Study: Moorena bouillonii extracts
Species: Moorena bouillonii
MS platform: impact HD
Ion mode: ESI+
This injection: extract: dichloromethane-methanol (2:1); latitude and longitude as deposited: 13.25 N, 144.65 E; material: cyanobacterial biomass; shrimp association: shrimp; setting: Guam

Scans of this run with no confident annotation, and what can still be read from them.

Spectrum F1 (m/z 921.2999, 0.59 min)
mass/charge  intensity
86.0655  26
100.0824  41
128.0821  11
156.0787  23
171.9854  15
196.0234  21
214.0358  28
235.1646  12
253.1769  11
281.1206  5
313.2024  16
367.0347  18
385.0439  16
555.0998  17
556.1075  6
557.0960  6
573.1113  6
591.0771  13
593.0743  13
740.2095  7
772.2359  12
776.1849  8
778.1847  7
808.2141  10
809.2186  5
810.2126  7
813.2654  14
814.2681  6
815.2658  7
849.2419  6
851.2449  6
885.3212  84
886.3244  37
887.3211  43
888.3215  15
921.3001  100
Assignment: Precursor loses HCl to 885.3212. Small ions: 128.0821 C5H10N3O+.

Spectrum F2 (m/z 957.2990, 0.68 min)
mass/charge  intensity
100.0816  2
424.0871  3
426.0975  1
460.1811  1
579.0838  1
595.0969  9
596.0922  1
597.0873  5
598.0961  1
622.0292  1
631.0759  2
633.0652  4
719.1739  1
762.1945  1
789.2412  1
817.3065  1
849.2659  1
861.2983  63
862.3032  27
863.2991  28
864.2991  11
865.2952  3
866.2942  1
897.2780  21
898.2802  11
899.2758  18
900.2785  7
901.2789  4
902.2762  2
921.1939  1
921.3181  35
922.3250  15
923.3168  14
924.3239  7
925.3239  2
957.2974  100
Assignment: Precursor loses HCl to 921.3181, C2H4O2 to 897.2780.

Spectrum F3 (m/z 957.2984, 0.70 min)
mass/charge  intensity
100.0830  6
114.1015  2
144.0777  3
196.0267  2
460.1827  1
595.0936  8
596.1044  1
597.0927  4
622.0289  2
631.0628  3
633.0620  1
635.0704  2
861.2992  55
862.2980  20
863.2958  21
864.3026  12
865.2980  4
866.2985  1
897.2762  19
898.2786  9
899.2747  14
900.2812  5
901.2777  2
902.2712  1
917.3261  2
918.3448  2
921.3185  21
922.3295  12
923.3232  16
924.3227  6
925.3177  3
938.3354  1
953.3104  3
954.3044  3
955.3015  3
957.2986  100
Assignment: Precursor loses HCl to 921.3185, C2H4O2 to 897.2762.

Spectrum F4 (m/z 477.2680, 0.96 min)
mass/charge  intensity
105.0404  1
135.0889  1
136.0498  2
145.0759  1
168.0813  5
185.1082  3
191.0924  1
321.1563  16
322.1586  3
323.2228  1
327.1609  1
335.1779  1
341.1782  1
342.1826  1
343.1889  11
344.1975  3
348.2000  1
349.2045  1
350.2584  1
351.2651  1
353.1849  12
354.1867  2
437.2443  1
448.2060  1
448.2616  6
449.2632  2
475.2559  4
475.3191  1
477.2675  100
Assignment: Small ions: 168.0813 C12H10N+, 145.0759 C9H9N2+.

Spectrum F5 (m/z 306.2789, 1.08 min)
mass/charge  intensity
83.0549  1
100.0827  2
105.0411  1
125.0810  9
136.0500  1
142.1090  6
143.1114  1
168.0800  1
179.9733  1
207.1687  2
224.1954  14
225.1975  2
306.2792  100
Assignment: No confident match or formula.

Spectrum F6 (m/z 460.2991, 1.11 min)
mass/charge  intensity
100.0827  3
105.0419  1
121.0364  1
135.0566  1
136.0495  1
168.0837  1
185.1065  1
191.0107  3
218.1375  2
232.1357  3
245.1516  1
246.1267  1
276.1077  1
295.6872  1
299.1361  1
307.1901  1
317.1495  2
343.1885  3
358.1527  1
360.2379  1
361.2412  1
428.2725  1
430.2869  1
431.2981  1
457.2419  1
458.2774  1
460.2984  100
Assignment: Precursor loses CH2O to 430.2869, CH4O to 428.2725.

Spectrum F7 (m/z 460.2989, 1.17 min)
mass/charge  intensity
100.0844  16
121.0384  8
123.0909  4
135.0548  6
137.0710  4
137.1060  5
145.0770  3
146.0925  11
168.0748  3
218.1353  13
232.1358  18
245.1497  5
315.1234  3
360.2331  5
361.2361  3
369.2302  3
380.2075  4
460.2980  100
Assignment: Small ions: 146.0925 C5H12N3O2+, 137.0710 C7H9N2O+.

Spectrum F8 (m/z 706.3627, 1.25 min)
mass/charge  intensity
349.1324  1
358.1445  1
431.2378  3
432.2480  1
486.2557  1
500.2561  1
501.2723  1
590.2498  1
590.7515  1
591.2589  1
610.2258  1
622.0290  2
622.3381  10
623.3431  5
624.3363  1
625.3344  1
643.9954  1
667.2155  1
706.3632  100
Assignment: Unknown.

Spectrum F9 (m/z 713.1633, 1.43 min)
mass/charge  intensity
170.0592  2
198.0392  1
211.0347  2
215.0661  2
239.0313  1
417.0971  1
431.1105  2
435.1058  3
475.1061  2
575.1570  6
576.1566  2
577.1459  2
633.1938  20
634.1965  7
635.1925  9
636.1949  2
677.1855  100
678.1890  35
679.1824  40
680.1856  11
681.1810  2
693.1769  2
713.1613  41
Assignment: Precursor loses HCl to 677.1855, HPO3 to 633.1938.

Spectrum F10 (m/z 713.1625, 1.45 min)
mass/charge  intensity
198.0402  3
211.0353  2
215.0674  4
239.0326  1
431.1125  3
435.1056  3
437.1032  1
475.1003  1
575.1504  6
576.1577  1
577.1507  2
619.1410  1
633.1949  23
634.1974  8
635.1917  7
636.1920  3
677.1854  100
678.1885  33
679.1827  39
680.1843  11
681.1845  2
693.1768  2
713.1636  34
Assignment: Precursor loses HCl to 677.1854, HPO3 to 633.1949.

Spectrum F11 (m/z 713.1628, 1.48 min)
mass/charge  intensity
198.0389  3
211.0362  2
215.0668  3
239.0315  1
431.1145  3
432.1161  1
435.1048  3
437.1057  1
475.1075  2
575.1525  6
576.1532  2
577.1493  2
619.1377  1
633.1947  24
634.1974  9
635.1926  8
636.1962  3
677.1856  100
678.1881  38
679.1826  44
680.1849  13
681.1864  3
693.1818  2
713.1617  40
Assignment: Precursor loses HCl to 677.1856, HPO3 to 633.1947.

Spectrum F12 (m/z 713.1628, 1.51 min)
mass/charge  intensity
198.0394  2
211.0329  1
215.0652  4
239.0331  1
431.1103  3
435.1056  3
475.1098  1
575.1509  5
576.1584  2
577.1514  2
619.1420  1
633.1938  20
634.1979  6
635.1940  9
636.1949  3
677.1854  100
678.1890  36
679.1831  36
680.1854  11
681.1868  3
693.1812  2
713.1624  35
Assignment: Precursor loses HCl to 677.1854, HPO3 to 633.1938.

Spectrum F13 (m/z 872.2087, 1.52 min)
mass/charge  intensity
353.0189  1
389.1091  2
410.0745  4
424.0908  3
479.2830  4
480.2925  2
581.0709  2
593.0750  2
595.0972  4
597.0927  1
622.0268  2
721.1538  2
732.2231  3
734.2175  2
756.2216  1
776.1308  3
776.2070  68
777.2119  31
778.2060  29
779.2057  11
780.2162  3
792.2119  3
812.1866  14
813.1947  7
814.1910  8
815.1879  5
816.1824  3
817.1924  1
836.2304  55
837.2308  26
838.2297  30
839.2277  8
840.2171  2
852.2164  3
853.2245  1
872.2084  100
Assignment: Precursor loses HCl to 836.2304, C2H4O2 to 812.1866.

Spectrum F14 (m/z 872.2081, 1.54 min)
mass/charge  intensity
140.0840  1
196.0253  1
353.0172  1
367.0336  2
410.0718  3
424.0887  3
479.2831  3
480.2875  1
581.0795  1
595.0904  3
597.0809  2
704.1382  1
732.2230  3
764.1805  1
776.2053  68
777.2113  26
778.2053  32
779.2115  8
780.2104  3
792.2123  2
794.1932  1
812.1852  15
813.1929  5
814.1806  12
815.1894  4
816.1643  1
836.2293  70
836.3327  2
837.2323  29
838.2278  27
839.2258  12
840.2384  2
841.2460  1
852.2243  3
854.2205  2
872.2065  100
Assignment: Precursor loses HCl to 836.2293, C2H4O2 to 812.1852.

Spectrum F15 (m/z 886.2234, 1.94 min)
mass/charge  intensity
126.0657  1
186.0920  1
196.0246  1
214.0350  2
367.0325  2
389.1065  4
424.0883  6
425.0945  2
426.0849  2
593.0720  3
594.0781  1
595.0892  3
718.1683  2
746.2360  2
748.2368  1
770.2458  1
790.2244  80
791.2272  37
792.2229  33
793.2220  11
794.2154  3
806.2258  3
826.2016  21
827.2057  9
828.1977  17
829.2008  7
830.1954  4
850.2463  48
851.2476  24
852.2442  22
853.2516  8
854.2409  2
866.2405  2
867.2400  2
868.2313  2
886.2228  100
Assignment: Precursor loses HCl to 850.2463, C2H4O2 to 826.2016.

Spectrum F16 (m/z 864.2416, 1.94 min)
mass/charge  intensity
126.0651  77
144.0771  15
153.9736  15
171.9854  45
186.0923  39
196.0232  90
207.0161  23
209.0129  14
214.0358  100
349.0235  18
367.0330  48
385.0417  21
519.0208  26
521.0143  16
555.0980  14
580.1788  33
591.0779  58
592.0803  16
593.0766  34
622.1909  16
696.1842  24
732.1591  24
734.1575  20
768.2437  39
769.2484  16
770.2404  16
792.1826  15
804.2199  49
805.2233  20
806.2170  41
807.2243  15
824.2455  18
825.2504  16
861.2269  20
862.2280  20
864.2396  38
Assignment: Precursor loses C2H4O2 to 804.2199. Small ions: 144.0771 C5H10N3O2+.
